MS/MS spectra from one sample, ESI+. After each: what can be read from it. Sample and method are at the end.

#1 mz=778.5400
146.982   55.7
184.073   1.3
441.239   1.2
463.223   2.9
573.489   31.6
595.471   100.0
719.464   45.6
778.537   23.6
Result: Best ion formula, uncertain: C42H78NNaO8P+. Class: Glycerophospholipids. Confidence 0.51. tR 17.5 min.
Peak assignments: m/z 778.537 precursor; m/z 719.464 C39H69NaO8P+; m/z 146.982 C2H5NaO4P+

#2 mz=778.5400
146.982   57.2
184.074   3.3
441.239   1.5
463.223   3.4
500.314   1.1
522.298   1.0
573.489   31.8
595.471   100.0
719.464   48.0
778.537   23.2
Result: Best ion formula, uncertain: C42H78NNaO8P+. Class: Glycerophospholipids. Confidence 0.51. tR 17.7 min.
Peak assignments: m/z 778.537 precursor; m/z 719.464 C39H69NaO8P+; m/z 146.982 C2H5NaO4P+

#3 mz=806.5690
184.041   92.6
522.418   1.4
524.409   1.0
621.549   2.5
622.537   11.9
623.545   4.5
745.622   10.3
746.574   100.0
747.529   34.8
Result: Best ion formula, uncertain: C46H81NO8P+. tR 17.8 min.

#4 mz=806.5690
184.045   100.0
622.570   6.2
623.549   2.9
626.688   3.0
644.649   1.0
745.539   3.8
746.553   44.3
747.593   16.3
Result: Best ion formula, uncertain: C46H81NO8P+. tR 18.0 min.

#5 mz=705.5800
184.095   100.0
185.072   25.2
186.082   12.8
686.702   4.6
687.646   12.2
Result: Best ion formula, uncertain: C40H82O7P+. A better scan would help confirm this. Much of the strong signal is not assigned to this ion. tR 18.2 min.

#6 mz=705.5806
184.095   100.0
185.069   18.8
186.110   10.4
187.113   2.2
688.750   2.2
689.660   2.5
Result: Best ion formula, uncertain: C40H82O7P+. A better scan would help confirm this. Much of the strong signal is not assigned to this ion. tR 18.3 min.

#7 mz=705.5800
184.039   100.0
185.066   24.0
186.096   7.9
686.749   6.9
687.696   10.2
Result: Best ion formula, uncertain: C40H82O7P+. A better scan would help confirm this. Much of the strong signal is not assigned to this ion. tR 18.3 min.

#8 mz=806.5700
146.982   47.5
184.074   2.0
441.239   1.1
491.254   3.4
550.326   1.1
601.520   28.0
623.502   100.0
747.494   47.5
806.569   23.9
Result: Likely the lipid PC 36:3 (C44H82NO8P, [M+Na]+). Confidence 0.83. tR 19.5 min.
Peak assignments: m/z 806.569 precursor; m/z 747.494 C41H73NaO8P+; m/z 146.982 C2H5NaO4P+

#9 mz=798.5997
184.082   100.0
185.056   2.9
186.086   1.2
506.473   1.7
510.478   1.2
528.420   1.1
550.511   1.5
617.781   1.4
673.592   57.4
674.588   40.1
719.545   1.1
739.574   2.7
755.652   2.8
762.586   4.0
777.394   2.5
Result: Best ion formula, uncertain: C45H85NO8P+. A better scan would help confirm this. tR 20.2 min.

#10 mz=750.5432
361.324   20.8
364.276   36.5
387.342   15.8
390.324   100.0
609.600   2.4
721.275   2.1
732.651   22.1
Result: Best ion formula, uncertain: C43H77NO7P+. A better scan would help confirm this. Confidence 0.76. tR 20.4 min.

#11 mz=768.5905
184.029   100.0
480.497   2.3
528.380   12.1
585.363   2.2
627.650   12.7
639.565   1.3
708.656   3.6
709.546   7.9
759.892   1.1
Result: Likely the lipid PC 36:2 (C44H84NO8P, [M+H-H2O]+). A better scan would help confirm this. Confidence 0.70. tR 20.5 min.
Peak assignments: m/z 528.380 C29H55NO5P+; m/z 184.029 C8H9O3P+•

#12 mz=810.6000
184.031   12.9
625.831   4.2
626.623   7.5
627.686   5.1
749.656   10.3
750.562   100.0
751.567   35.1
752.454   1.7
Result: Best ion formula, uncertain: C46H85NO8P+. tR 20.9 min.

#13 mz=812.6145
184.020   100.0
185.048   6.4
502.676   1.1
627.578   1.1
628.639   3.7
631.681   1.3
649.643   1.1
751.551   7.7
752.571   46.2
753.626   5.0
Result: Best ion formula, uncertain: C44H88NNaO8P+. A better scan would help confirm this. tR 20.9 min.

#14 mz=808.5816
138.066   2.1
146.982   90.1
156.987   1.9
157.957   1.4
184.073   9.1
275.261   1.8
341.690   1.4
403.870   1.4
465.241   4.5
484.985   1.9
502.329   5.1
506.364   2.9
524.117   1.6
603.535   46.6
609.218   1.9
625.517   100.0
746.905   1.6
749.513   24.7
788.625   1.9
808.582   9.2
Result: Best ion formula, uncertain: C44H84NNaO8P+. Class: Glycerophospholipids. Confidence 0.64. tR 21.0 min.
Peak assignments: m/z 808.582 precursor; m/z 749.513 C41H75NaO8P+; m/z 146.982 C2H5NaO4P+

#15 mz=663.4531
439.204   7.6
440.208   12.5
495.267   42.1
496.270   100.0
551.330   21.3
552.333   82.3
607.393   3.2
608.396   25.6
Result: Likely Tris(2,4-di-tert-butylphenyl)phosphate, CC(C)(C)c1ccc(OP(=O)(Oc2ccc(C(C)(C)C)cc2C(C)(C)C)Oc2ccc(C(C)(C)C)cc2C(C)(C)C)c(C(C)(C)C)c1 (C42H63O4P, [M+H]+). tR 21.1 min.

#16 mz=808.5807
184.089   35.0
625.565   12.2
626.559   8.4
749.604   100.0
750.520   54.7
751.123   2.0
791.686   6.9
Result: Best ion formula, uncertain: C44H84NNaO8P+. Class: Glycerophospholipids. A better scan would help confirm this. Confidence 0.75. tR 21.1 min.
Peak assignments: m/z 750.520 C41H76NaO8P+•; m/z 626.559 C36H78NNaO3P+; m/z 625.565 C37H79NaO3P+

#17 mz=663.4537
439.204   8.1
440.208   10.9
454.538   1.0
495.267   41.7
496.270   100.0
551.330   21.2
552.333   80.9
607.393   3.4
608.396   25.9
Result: Likely Tris(2,4-di-tert-butylphenyl)phosphate, CC(C)(C)c1ccc(OP(=O)(Oc2ccc(C(C)(C)C)cc2C(C)(C)C)Oc2ccc(C(C)(C)C)cc2C(C)(C)C)c(C(C)(C)C)c1 (C42H63O4P, [M+H]+). tR 21.3 min.

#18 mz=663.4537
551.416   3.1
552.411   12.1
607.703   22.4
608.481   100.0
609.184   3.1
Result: The ion is C42H64O4P+. A better scan would help confirm this. tR 21.3 min.

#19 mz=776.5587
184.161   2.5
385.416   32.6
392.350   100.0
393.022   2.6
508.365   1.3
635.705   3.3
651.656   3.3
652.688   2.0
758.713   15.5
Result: The ion is C45H79NO7P+. A better scan would help confirm this. tR 21.5 min.

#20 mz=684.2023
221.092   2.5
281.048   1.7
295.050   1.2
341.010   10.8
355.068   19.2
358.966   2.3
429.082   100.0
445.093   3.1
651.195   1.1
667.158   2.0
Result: Reads as siloxane background ion. A better scan would help confirm this. Confidence 0.93. tR 21.7 min.

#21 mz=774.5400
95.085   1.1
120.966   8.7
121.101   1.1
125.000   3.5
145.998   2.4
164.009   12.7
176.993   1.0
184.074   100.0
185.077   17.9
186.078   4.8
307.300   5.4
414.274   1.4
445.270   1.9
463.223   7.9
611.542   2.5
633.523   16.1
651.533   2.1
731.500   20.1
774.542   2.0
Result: Best ion formula, uncertain: C43H78NNaO7P+. A better scan would help confirm this. Confidence 0.64. tR 21.9 min.
Peak assignments: m/z 774.542 precursor; m/z 731.500 C41H73NaO7P+; m/z 463.223 C23H37NaO6P+; m/z 307.300 C21H39O+; m/z 164.009 C2H8NNaO4P+

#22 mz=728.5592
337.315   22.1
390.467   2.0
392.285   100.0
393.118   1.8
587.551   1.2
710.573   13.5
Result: Best ion formula, uncertain: C41H79NO7P+. Class: Glycerophospholipids. Confidence 0.85. tR 22.1 min.

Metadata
Organism: Homo sapiens
MS platform: LTQ Velos ETD
Method: LC-MS/MS lipidomics, positive mode
Material: blood plasma
Dataset: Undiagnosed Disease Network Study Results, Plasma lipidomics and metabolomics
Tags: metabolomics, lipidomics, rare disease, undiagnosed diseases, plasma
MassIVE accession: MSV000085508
